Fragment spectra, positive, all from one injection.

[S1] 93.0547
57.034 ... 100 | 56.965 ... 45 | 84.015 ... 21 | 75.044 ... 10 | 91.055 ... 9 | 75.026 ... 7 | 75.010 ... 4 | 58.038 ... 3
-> Best ion formula, uncertain: C3H9O3+. The call may need more than this one scan. Retention 125 s.
Ranked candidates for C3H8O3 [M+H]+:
- Glycerol, OCC(O)CO, p=0.19
- propane-1,1,2-triol, CC(O)C(O)O, p=0.04
- other, p=0.77
Peaks:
- 75.044: C3H7O2+ loss of H2O
- 57.034: C3H5O+ loss of 2 H2O

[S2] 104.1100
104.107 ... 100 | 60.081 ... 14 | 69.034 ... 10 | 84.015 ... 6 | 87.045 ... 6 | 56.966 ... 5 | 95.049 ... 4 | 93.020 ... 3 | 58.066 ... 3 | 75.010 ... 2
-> Formula: undetermined. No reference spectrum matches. Retention 113 s.

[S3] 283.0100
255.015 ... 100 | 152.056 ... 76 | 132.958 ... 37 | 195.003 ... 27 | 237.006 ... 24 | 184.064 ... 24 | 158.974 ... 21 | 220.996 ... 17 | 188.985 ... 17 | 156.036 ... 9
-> Likely inorganic or metal-containing ion. This scan alone may not settle the call. Retention 120 s.

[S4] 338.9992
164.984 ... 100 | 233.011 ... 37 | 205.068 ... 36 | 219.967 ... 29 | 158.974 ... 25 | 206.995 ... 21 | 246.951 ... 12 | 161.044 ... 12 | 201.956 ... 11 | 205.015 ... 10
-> Reads as iron adduct ion (FeC9H15O10+). This scan alone may not settle the call. Retention 124 s.

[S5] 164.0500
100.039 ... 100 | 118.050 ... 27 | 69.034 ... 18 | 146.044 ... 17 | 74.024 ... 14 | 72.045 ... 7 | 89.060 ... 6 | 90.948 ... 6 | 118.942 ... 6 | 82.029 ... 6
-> Fragments with one fitting formula: 100.039 C4H6NO2+, 89.060 C4H9O2+, 74.024 C2H4NO2+, 72.045 C3H6NO+, 69.034 C4H5O+. Formula: undetermined. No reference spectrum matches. Retention 119 s.

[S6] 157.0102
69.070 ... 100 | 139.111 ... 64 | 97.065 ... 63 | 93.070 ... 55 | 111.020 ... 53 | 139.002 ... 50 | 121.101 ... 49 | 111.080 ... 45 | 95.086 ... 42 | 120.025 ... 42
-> Formula: undetermined. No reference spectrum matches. Retention 124 s.

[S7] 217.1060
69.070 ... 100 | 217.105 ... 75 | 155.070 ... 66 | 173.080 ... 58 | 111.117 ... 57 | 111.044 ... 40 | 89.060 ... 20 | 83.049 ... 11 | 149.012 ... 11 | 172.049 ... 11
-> Ion C10H17O5+, likely [M+H]+ of C10H16O5; structure open. Retention 109 s.
Ranked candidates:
- Lactone G (AA-DEG), O=C1CCCCC(=O)OCCOCCO1 as [M+H]+, p=0.30
- bis(2-hydroxyethyl) hexanedioate, O=C(CCCCC(=O)OCCO)OCCO as [M+H-H2O]+, p=0.10
- 6-[2-(2-hydroxyethoxy)ethoxy]-6-oxohexanoic acid, O=C(O)CCCCC(=O)OCCOCCO as [M+H-H2O]+, p=0.03
- other, p=0.57
Peaks:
- 217.105: precursor
- 173.080: C8H13O4+ loss of C2H4O
- 155.070: C8H11O3+ loss of C2H6O2
- 111.117: C8H15+ loss of C2H2O5
- 111.044: C6H7O2+ loss of C4H10O3
- 89.060: C4H9O2+ loss of C6H8O3
- 83.049: C5H7O+ loss of C5H10O4
- 69.070: C5H9+ loss of C5H8O5

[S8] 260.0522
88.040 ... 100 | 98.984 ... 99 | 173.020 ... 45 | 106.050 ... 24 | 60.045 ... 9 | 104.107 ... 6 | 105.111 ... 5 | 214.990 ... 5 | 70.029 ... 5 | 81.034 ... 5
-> [M+H]+ of C6H14NO8P, probably glycero-3-phosphoserine, NC(COP(=O)(O)OCC(O)CO)C(=O)O. Class: Glycerophospholipids. Retention 124 s.
Ranked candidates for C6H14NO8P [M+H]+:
- glycero-3-phosphoserine, NC(COP(=O)(O)OCC(O)CO)C(=O)O, p=0.74
- NC(COP(=O)(O)OC(CO)CO)C(=O)O, p=0.05
- other, p=0.21
Peaks:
- 173.020: C3H10O6P+ loss of C3H5NO2
- 106.050: C3H8NO3+ loss of C3H7O5P
- 104.107: C5H14NO+ loss of CHO7P
- 98.984: H4O4P+ loss of C6H11NO4
- 88.040: C3H6NO2+ loss of C3H9O6P
- 81.034: C5H5O+ loss of CH10NO7P
- 70.029: C3H4NO+ loss of C3H11O7P
- 60.045: C2H6NO+

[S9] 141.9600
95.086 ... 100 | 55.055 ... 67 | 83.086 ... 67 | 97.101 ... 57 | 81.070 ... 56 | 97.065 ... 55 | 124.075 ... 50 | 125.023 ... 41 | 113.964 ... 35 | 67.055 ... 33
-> Formula: undetermined. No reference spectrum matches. Retention 127 s.

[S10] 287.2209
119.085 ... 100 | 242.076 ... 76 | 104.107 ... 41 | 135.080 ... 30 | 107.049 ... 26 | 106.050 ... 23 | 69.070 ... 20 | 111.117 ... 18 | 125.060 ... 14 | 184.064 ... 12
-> Ion C16H31O4+, likely [M+H]+ of C16H30O4; structure open. This scan alone may not settle the call. Retention 114 s.
Ranked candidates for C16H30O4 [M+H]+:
- 2,2,4-Trimethyl-1,3-pentadienol diisobutyrate, CC(C)C(=O)OCC(C)(C)C(OC(=O)C(C)C)C(C)C, p=0.38
- 2,4,4-trimethylpentane-1,3-diyl bis(2-methylpropanoate), CC(C)C(=O)OCC(C)C(OC(=O)C(C)C)C(C)(C)C, p=0.05
- other, p=0.57
Peaks:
- 135.080: C9H11O+ loss of C7H20O3
- 125.060: C7H9O2+ loss of C9H22O2
- 119.085: C9H11+ loss of C7H20O4
- 111.117: C8H15+ loss of C8H16O4
- 107.049: C7H7O+ loss of C9H24O3
- 69.070: C5H9+

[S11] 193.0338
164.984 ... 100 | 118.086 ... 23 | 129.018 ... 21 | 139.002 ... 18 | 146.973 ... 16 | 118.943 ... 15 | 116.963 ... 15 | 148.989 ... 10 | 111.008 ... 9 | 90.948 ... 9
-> The ion is C6H9O7+. Some main peaks are unassigned, so the spectrum may be mixed. Retention 123 s.

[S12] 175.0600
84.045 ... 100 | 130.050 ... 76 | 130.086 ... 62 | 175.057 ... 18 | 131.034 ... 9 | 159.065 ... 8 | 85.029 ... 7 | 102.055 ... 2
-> Fragments with one fitting formula: 130.050 C5H8NO3+, 85.029 C4H5O2+, 84.045 C4H6NO+. Formula: undetermined. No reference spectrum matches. Retention 113 s.

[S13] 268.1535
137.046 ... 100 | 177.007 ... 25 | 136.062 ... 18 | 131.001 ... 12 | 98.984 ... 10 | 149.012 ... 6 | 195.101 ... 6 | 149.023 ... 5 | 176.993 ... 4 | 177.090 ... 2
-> Best ion formula, uncertain: C14H22NO4+. This scan alone may not settle the call. Some main peaks are unassigned, so the spectrum may be mixed. Retention 126 s.

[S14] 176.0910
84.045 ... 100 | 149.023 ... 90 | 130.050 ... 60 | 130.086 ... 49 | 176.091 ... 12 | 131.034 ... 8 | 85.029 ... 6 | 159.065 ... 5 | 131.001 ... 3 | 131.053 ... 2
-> [M+H]+ of C7H13NO4, probably Poly(gamma-ethyl L-glutamate), CCOC(=O)CCC(N)C(=O)O. Class: Carboxylic acids and derivatives. Retention 117 s.
Ranked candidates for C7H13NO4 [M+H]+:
- Poly(gamma-ethyl L-glutamate), CCOC(=O)CCC(N)C(=O)O, p=0.74
- other, p=0.26
Peaks:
- 176.091: precursor
- 159.065: C7H11O4+ loss of NH3
- 131.034: C5H7O4+ loss of C2H7N
- 130.086: C6H12NO2+ loss of CH2O2
- 130.050: C5H8NO3+ loss of C2H6O
- 85.029: C4H5O2+ loss of C3H9NO2
- 84.045: C4H6NO+ loss of C3H8O3

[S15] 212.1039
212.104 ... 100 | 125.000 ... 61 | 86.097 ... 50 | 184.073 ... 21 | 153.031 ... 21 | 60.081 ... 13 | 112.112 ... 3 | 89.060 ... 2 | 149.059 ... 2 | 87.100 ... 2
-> [M]+ of C7H19NO4P, probably 2-[ethoxy(hydroxy)phosphoryl]oxyethyl-trimethylazanium, CCOP(=O)(O)OCC[N+](C)(C)C. Retention 118 s.
Ranked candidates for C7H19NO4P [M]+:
- 2-[ethoxy(hydroxy)phosphoryl]oxyethyl-trimethylazanium, CCOP(=O)(O)OCC[N+](C)(C)C, p=0.79
- other, p=0.21
Peaks:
- 212.104: precursor
- 184.073: C5H15NO4P+ phosphocholine head group
- 153.031: C4H10O4P+ loss of C3H9N
- 125.000: C2H6O4P+ loss of C5H13N
- 112.112: C7H14N+ loss of H5O4P
- 86.097: C5H12N+ loss of C2H7O4P
- 60.081: C3H10N+ protonated trimethylamine

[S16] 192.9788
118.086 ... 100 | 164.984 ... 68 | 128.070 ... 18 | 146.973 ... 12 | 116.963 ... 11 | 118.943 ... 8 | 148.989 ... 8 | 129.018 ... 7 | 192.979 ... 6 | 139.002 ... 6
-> Reads as iron adduct ion (FeC4H9O5+). Retention 116 s.

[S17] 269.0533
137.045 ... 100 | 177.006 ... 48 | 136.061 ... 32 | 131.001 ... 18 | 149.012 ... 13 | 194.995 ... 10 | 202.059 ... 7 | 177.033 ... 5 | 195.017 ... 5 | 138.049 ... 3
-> Likely metal adduct ion. This scan alone may not settle the call. Retention 109 s.

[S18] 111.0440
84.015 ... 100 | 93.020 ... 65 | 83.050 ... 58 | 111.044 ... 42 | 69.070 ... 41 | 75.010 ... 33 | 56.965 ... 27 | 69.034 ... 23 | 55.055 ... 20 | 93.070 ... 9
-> The ion is C6H7O2+. Some main peaks are unassigned, so the spectrum may be mixed. Retention 109 s.

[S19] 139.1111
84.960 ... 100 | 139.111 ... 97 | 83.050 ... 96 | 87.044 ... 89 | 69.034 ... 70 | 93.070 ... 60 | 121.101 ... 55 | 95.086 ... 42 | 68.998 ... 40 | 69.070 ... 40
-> The ion is C9H15O+. Retention 119 s.
Peaks:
- 139.111: precursor
- 121.101: C9H13+ loss of H2O
- 95.086: C7H11+ loss of C2H4O
- 93.070: C7H9+ loss of C2H6O
- 83.050: C5H7O+ loss of C4H8
- 69.070: C5H9+ loss of C4H6O
- 69.034: C4H5O+ loss of C5H10

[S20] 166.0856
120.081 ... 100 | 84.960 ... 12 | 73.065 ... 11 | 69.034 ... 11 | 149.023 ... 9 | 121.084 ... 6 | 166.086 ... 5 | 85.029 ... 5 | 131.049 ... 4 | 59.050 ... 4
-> [M+H]+ of C9H11NO2, probably Phenylalanine, NC(Cc1ccccc1)C(=O)O. Retention 119 s.
Ranked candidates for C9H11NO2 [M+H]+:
- Phenylalanine, NC(Cc1ccccc1)C(=O)O, p=0.85
- other, p=0.15
Peaks:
- 166.086: precursor
- 131.049: C9H7O+ loss of H2O + NH3
- 120.081: C8H10N+ phenylalanine immonium
- 85.029: C4H5O2+ loss of C5H7N
- 73.065: C4H9O+ loss of C5H3NO
- 69.034: C4H5O+ loss of C5H7NO
- 59.050: C3H7O+ loss of C6H5NO

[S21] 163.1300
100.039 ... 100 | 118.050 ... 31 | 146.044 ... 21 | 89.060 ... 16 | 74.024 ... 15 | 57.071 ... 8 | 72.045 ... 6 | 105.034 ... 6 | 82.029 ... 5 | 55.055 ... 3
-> Fragments with one fitting formula: 89.060 C4H9O2+. Formula: undetermined. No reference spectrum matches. Retention 115 s.

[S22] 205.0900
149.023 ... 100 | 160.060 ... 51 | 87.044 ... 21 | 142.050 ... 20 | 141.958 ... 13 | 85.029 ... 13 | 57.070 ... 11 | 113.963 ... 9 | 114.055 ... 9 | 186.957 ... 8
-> Fragments with one fitting formula: 87.044 C4H7O2+, 85.029 C4H5O2+, 57.070 C4H9+. Formula: undetermined. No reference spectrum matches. Retention 126 s.

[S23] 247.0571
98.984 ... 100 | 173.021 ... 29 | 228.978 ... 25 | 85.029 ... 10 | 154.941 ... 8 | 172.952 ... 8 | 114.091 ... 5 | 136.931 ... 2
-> Best ion formula, uncertain: C8H16KO6+. This ion alone may not settle the call. Retention 125 s.
Peaks:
- 173.021: C5H10KO4+ loss of C3H6O2
- 98.984: C2H4KO2+ loss of C6H12O4
- 85.029: C4H5O2+ loss of C4H11KO4

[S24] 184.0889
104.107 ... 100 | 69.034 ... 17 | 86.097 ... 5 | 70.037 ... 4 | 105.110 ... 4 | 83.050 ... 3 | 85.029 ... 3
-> The ion is C6H15O6+. What was isolated is the M+1 isotope of that ion. Retention 118 s.

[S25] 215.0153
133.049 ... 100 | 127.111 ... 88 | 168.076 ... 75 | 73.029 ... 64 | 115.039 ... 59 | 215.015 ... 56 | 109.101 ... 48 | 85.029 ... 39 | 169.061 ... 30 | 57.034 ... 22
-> Best ion formula, uncertain: C6H8NaO7+. This ion alone may not settle the call. Retention 120 s.

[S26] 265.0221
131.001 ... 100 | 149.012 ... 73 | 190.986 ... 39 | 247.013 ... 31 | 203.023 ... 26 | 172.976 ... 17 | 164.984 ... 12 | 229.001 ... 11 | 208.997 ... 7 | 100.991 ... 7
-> Likely metal adduct ion. Retention 124 s.

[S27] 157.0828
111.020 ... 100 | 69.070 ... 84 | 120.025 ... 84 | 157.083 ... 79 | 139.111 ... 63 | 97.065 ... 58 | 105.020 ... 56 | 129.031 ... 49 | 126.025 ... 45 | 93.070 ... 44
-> Best ion formula, uncertain: C6H14NaO3+. This scan alone may not settle the call. Some main peaks are unassigned, so the spectrum may be mixed. Retention 119 s.

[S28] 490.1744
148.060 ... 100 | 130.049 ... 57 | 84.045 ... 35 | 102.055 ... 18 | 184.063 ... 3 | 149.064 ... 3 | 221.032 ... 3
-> Reads as magnesium adduct ion (MgC17H30N4O11+). Retention 110 s.

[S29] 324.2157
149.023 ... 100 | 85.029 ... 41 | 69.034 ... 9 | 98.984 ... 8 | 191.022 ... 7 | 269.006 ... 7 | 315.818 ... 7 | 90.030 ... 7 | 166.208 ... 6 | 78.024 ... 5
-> The ion is C18H30NO4+. Class: Benzene and substituted derivatives. This scan alone may not settle the call. Retention 125 s.
Peaks:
- 149.023: C8H5O3+ loss of C10H25NO
- 85.029: C4H5O2+
- 69.034: C4H5O+

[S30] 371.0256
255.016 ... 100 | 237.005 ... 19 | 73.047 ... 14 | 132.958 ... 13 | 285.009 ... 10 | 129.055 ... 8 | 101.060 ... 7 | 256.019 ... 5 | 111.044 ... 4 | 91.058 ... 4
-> Fragments with one fitting formula: 129.055 C6H9O3+, 101.060 C5H9O2+. Formula candidates: C10H12N4NaO8S+ (score 0.10, explains 90%). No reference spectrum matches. Retention 121 s.

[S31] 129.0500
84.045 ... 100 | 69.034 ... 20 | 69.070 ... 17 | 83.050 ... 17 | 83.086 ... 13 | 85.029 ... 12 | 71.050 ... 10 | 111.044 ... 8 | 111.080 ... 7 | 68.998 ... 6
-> Fragments with one fitting formula: 69.070 C5H9+. Formula: undetermined. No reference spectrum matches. Retention 117 s.

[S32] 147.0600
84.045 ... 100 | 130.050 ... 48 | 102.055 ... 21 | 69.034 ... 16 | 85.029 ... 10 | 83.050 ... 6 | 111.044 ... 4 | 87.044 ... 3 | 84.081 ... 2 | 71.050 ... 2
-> Fragments with one fitting formula: 84.045 C4H6NO+, 83.050 C5H7O+, 69.034 C4H5O+. Formula: undetermined. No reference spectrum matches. Retention 115 s.

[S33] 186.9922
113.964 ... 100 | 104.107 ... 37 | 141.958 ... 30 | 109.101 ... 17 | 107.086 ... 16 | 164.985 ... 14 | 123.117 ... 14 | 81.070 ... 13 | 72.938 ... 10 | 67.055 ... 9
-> Likely inorganic or metal-containing ion. Retention 122 s.

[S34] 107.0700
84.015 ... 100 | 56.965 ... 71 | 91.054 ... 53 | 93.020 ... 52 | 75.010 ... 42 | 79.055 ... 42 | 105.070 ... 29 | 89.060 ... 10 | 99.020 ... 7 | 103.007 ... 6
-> Ion C4H11O3+, likely [M+H]+ of C4H10O3; structure open. Some main peaks are unassigned, so the spectrum may be mixed. Retention 110 s.

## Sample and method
The study covers: Bacteria, Fungi
Instrument: Q Exactive Plus
Material: building material coupon swab
Setting: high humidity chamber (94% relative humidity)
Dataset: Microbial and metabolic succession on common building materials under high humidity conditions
